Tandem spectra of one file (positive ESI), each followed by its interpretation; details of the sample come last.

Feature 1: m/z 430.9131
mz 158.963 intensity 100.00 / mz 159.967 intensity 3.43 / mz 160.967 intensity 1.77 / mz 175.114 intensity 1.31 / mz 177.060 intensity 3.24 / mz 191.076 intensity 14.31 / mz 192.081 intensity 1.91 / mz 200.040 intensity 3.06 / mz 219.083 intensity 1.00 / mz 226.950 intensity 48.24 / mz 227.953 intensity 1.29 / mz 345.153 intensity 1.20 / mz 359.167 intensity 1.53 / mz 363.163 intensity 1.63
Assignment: Likely salt cluster ion: C6O6F9Na4+. Observed at 0.9 min.

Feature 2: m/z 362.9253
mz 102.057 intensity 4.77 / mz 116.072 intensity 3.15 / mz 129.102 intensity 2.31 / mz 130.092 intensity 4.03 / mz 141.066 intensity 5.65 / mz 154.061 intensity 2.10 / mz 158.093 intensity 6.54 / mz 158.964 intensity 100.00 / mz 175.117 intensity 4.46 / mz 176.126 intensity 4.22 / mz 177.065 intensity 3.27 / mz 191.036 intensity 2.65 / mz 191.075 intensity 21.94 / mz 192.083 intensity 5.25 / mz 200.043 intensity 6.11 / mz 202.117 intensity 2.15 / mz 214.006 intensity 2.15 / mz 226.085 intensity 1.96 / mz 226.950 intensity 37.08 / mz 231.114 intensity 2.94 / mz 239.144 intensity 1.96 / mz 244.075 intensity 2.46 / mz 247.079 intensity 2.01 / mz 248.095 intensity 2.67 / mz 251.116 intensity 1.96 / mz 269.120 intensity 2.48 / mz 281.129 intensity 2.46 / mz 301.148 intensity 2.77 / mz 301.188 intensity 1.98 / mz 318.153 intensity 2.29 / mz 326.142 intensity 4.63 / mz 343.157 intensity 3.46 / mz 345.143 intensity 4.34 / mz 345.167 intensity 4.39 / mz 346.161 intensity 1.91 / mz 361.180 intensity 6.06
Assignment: Likely salt cluster ion: C5HO6F6Na4+. Observed at 0.9 min.

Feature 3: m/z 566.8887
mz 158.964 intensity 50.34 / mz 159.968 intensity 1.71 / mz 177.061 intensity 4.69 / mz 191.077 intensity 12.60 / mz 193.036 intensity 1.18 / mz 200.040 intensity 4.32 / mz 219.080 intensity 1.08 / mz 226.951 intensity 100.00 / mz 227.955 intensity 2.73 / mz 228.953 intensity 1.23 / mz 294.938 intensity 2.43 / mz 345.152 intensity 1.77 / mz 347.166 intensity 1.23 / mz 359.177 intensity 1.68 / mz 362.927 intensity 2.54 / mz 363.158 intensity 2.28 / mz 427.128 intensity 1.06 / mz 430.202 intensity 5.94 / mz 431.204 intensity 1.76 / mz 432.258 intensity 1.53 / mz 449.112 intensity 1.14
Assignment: Reads as inorganic or metal-containing ion. This scan alone may not settle the call. Observed at 1.0 min.

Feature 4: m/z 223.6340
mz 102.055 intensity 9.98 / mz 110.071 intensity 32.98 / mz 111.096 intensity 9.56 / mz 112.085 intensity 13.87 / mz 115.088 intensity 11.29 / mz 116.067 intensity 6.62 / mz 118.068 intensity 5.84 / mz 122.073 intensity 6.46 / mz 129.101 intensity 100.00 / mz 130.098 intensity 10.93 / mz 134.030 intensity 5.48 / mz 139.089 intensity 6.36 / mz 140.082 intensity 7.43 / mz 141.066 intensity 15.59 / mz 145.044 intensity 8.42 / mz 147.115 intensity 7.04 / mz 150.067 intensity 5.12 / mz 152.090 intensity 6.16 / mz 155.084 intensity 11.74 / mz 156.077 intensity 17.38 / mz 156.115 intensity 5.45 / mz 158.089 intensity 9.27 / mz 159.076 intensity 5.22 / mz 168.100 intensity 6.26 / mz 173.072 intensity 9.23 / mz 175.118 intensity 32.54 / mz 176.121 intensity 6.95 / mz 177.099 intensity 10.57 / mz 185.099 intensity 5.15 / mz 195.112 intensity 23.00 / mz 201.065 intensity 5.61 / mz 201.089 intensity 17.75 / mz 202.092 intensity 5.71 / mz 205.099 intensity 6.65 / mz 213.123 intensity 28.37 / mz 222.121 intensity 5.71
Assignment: No confident formula. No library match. Observed at 1.0 min.

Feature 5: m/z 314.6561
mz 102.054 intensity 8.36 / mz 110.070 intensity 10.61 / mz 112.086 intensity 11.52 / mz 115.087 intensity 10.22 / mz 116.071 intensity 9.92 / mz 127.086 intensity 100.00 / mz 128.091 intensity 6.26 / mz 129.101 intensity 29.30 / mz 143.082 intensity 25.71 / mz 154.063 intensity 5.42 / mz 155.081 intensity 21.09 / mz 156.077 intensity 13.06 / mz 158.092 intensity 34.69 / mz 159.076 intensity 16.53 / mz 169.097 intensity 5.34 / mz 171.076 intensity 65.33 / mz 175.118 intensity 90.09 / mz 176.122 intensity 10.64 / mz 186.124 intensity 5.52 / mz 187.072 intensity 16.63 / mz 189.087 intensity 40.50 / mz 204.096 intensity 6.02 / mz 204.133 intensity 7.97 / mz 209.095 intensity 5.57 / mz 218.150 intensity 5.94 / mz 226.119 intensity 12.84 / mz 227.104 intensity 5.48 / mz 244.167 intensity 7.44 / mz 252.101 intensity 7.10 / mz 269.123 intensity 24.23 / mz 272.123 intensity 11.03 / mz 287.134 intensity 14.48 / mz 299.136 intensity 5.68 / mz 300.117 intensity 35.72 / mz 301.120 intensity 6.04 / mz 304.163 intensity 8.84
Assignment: Fragments with one fitting formula: 112.086 C5H10N3+, 102.054 C4H8NO2+. No confident formula. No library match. Observed at 1.0 min.

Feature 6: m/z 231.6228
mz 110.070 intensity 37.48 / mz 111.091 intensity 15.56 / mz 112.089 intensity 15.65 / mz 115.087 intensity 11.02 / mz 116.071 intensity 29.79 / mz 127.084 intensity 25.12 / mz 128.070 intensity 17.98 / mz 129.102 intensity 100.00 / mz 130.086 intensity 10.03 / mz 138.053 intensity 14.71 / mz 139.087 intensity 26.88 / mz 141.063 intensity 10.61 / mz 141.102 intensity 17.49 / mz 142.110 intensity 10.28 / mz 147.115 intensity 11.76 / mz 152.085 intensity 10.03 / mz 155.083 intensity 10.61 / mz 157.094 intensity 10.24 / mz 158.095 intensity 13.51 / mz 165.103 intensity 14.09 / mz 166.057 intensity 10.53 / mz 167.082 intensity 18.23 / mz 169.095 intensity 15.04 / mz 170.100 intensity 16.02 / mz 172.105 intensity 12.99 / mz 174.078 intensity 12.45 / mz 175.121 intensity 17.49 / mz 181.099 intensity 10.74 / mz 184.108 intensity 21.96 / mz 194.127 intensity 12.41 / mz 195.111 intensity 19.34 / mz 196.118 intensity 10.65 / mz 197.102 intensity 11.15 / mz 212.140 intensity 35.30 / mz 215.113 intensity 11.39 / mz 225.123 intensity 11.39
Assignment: No confident formula. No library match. Observed at 1.0 min.

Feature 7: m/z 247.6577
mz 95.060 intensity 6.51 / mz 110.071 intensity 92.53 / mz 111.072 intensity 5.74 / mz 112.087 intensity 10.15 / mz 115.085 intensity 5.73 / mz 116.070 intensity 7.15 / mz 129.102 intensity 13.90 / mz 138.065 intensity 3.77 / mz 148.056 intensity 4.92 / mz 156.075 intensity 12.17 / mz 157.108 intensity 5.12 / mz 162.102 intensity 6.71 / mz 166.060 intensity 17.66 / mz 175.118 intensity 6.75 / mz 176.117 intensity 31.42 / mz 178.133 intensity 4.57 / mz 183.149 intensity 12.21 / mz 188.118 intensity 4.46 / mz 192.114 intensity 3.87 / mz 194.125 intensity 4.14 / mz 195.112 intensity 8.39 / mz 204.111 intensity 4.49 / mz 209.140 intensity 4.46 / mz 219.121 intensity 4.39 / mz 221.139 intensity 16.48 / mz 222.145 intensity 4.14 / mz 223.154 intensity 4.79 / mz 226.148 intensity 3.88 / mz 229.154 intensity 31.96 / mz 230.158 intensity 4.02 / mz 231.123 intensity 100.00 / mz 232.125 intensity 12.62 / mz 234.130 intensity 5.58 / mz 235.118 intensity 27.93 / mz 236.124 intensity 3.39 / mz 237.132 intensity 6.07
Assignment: No confident formula. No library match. Observed at 1.2 min.

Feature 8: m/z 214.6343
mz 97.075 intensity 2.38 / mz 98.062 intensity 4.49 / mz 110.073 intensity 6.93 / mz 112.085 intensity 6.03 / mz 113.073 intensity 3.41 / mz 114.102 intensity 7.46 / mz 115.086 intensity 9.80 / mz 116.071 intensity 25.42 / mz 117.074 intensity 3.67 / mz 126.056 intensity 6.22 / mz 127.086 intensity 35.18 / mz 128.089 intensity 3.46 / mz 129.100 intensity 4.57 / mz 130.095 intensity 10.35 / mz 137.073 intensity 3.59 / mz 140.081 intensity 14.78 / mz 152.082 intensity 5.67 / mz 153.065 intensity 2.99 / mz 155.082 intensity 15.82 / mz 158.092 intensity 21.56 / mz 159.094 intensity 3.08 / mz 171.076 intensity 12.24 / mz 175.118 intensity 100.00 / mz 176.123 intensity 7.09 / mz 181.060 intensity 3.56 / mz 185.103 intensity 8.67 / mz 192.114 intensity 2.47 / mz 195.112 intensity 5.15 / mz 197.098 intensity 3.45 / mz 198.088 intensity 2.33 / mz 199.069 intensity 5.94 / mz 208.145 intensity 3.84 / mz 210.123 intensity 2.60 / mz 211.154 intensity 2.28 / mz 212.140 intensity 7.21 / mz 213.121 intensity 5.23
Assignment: No confident formula. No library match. Observed at 1.2 min.

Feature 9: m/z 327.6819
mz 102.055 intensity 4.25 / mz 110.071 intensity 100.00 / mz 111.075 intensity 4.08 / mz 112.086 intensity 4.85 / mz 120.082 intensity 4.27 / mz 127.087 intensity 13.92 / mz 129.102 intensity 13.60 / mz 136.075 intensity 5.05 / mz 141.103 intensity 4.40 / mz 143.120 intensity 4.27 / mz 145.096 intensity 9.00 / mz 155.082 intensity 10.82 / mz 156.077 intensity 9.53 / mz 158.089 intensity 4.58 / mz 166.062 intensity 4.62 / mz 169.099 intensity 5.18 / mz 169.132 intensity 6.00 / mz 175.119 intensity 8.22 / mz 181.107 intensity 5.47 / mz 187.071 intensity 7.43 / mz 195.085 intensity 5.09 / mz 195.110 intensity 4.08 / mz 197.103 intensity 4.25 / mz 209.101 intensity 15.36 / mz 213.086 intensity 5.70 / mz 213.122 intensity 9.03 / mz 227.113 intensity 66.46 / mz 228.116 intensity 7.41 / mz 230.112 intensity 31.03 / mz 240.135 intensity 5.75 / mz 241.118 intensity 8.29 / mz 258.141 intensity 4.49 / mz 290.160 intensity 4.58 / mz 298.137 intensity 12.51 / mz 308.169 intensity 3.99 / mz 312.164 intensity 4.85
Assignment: Fragments with one fitting formula: 127.087 C6H11N2O+. No confident formula. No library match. Observed at 1.3 min.

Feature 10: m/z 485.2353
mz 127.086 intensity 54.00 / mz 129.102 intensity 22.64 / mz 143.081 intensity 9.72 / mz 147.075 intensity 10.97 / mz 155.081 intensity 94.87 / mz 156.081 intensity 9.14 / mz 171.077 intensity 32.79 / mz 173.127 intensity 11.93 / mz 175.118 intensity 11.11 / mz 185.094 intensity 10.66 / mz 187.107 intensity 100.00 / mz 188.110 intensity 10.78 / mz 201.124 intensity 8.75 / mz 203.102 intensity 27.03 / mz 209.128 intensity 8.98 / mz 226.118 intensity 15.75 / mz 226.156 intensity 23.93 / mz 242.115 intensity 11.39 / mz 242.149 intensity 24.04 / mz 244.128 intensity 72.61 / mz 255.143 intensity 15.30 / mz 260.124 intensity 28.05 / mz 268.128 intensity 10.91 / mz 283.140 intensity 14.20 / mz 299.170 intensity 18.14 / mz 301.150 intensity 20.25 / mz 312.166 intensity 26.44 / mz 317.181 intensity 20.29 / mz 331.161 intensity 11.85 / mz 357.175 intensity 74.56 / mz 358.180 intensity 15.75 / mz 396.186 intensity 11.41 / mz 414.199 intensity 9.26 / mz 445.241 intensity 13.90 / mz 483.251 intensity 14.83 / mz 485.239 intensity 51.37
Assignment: Fragments with one fitting formula: 156.081 C11H10N+, 147.075 C5H11N2O3+, 129.102 C6H13N2O+. No confident formula. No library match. Observed at 1.3 min.

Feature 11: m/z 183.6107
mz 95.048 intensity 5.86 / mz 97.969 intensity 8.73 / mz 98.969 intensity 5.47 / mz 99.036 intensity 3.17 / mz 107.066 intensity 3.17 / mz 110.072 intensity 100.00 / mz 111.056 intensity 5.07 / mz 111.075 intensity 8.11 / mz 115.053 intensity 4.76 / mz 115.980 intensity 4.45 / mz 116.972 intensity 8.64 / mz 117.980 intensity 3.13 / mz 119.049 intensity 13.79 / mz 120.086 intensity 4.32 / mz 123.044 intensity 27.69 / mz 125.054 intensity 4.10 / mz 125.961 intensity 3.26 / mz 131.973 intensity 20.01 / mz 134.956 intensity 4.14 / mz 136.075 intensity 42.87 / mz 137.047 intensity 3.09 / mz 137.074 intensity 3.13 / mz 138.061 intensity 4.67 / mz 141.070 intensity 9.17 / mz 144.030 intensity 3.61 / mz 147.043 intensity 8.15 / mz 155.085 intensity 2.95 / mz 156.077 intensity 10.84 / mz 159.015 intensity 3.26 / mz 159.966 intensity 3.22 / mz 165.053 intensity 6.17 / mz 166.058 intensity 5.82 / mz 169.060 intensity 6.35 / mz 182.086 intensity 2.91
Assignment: No confident formula. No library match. Observed at 1.3 min.

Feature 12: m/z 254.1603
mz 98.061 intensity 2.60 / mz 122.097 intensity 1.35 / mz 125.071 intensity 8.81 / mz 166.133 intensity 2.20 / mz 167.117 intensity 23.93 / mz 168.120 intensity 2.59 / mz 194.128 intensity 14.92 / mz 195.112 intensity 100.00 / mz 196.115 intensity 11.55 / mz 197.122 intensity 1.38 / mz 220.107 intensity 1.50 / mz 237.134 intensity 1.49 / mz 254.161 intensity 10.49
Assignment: [M+H]+ of C11H19N5O2; a weak lead is Verpacamide A, NC(N)=NCCCC1NC(=O)C2CCCN2C1=O or something close to it. Class: Carboxylic acids and derivatives. Observed at 1.3 min.
Candidates for C11H19N5O2 [M+H]+, with the chance of each: 0.59 Verpacamide A, NC(N)=NCCCC1NC(=O)C2CCCN2C1=O; 0.41 other

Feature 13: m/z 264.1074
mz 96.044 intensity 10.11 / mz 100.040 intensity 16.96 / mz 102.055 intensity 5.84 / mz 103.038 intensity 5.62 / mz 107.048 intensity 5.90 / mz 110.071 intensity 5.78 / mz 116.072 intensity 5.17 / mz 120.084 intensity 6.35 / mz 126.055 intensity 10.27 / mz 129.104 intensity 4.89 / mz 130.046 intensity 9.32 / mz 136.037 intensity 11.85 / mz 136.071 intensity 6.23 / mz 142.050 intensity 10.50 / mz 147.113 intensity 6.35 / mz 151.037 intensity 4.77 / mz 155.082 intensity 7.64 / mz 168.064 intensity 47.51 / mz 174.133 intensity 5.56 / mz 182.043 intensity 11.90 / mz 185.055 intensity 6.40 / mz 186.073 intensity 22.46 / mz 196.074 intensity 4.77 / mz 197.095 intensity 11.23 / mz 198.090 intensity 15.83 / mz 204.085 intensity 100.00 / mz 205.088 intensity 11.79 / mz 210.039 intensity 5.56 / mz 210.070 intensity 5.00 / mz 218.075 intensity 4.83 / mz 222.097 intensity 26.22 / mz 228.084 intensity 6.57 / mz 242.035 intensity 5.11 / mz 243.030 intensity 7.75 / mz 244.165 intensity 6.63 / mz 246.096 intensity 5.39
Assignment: Precursor loses C2H2O to 222.097. C10H18NO7+; most likely C10H17NO7 as [M+H]+. No structure assigned. Observed at 1.4 min.

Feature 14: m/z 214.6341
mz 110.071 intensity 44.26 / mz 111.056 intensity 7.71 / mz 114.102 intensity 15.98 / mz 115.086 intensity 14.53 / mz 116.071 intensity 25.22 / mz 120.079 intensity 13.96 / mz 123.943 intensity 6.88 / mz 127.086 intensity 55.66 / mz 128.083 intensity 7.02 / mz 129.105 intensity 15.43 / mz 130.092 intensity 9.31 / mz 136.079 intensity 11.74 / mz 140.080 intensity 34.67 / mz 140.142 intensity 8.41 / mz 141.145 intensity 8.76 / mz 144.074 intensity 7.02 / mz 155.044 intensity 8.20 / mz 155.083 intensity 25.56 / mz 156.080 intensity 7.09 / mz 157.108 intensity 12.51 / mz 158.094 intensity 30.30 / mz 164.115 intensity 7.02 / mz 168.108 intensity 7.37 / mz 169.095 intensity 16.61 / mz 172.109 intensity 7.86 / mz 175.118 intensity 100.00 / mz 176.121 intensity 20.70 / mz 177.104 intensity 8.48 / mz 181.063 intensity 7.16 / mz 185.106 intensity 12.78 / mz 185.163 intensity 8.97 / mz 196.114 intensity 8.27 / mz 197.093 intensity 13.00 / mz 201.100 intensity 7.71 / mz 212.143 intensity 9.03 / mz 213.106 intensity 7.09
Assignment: No confident formula. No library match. Observed at 1.6 min.

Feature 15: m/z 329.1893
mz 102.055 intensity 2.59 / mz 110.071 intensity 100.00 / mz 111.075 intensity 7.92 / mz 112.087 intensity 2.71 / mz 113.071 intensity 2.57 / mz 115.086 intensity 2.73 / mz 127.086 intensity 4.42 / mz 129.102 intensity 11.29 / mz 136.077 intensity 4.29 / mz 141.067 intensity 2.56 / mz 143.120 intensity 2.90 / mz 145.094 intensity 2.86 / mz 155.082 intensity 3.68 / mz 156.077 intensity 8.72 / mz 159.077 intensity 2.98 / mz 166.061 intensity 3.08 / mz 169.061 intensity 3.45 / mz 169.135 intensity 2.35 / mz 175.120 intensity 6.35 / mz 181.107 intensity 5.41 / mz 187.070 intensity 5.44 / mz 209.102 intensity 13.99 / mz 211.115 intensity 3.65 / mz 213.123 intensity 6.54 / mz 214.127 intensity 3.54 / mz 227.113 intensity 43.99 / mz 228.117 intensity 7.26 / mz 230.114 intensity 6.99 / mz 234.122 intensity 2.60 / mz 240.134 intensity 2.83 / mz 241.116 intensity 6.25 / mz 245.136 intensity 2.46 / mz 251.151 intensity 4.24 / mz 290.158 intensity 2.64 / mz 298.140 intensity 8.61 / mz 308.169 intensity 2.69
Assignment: Tentative composition C13H25N6O4+. Observed at 1.6 min.

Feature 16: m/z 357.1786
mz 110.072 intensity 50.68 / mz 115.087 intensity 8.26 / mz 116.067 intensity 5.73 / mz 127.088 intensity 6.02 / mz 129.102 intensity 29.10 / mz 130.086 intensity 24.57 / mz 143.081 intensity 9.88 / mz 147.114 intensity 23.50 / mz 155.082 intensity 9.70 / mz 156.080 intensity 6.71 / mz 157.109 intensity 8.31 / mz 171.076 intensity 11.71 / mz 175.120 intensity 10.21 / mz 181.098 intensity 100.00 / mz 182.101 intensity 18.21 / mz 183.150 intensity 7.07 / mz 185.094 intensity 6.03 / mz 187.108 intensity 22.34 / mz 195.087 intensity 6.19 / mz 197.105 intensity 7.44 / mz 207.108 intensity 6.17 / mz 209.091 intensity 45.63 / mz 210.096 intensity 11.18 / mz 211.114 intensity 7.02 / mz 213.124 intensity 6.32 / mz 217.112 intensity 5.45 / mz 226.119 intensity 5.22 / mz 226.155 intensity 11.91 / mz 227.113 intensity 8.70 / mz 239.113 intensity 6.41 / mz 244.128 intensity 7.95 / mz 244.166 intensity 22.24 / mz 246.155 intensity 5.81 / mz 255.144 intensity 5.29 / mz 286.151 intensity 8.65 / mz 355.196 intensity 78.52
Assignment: Fragments with one fitting formula: 156.080 C11H10N+, 143.081 C6H11N2O2+, 115.087 C5H11N2O+. No confident formula. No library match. Observed at 1.6 min.

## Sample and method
Organism: Cutibacterium acnes
Instrument: maXis
Setting: anaerobic culture
Strain: KPA171202
Treatment: monoculture
Method: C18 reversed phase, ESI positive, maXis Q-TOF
Medium: BHI liquid medium
Material: culture supernatant XAD16 extract
Study: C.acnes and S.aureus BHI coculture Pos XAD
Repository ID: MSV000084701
